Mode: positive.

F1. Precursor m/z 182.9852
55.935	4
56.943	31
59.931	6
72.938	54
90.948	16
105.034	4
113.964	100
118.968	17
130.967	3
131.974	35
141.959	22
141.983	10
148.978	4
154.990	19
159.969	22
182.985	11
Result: Reads as inorganic or metal-containing ion. (p = 0.80). Observed at 12.1 min.

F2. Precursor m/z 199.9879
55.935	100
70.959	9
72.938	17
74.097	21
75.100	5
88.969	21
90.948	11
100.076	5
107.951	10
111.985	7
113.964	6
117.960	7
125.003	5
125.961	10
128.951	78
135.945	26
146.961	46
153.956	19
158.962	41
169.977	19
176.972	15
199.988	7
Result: Reads as inorganic or metal-containing ion. (p = 0.80). Observed at 12.1 min.

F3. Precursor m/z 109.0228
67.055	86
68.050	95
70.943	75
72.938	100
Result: Reads as inorganic or metal-containing ion. This scan alone may not settle the call. (p = 0.78). Observed at 12.1 min.

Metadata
Sample origin: Mus musculus
Acquired on: Q Exactive
Preparation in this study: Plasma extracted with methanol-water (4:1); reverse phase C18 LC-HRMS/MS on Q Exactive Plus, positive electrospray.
Health: healthy
Strain: C57Bl/6j
Method: C18 positive, Q Exactive Plus
Treatment: control diet
Extract: methanol-water (4:1)
Material: blood plasma
Project: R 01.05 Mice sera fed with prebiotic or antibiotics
Tags: C57Bl/6, Mice, plasma
